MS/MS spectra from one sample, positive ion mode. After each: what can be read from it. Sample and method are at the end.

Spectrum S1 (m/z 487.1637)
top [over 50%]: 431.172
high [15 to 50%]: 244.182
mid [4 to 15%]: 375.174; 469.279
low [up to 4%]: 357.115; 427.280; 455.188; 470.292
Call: Tentative formulas, best first: C29H24N2NaO4+ 0.11. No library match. Eluted at 4.1 min.

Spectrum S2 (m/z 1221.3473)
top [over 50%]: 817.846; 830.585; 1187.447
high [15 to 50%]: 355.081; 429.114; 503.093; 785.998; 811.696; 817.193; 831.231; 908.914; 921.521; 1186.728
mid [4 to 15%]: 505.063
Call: Tentative composition C62H61O26+. Some main peaks are unassigned, so the spectrum may be mixed. Eluted at 22.2 min.

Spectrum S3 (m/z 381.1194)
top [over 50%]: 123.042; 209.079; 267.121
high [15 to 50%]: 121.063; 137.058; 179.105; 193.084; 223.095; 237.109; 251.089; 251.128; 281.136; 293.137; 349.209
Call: Formula: undetermined. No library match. Eluted at 2.5 min.

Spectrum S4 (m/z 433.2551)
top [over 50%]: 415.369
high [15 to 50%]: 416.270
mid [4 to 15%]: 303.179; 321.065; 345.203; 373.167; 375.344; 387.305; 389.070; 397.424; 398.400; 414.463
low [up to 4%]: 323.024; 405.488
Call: Tentative composition C20H37N2O8+. This ion alone may not settle the call. Some main peaks are unassigned, so the spectrum may be mixed. Eluted at 9.5 min.

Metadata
Sample origin: Homo sapiens
MS platform: LTQ Velos ETD
Method: LC-MS/MS lipidomics positive mode
Clinical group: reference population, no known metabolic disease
Material: blood plasma
Project: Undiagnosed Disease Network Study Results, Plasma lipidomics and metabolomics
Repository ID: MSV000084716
